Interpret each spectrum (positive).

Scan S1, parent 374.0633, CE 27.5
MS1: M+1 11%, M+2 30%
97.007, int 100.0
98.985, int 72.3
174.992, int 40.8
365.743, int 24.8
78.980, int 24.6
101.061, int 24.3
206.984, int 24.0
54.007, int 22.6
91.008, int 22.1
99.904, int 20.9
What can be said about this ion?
Likely inorganic or metal-containing ion. A better scan would help confirm this. RT = 9.3 min

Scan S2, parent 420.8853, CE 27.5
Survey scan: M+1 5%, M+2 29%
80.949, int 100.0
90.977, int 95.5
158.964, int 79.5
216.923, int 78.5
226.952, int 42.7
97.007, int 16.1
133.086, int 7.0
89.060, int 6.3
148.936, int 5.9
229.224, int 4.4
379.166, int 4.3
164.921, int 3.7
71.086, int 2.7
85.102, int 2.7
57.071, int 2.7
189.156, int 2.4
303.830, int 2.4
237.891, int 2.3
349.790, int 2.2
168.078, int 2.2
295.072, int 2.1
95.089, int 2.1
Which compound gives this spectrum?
Likely inorganic or metal-containing ion. RT = 9.3 min

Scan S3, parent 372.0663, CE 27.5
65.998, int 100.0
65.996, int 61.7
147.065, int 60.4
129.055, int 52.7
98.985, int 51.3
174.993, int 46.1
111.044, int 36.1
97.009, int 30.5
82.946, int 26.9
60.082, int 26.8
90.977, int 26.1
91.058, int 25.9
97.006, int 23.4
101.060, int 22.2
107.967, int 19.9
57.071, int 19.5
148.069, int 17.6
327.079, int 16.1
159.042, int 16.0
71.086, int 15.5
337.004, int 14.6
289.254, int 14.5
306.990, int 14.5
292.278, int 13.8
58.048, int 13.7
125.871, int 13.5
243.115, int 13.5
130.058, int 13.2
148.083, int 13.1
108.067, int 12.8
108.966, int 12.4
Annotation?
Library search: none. No confident formula. Fragments with one fitting formula: 147.065 C6H11O4+, 129.055 C6H9O3+, 111.044 C6H7O2+, 101.060 C5H9O2+. The spectrum may be mixed. RT = 9.3 min

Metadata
Species: Homo sapiens
Acquired on: Thermo Q Exactive Orbitrap
Sample: treatment: adipogenic differentiation cocktail; strain: TERT-hWA; time: day 6; method: ACN phase; reversed phase C18; positive mode; material: Adipocyte spheroids; extract: ACN phase
Study: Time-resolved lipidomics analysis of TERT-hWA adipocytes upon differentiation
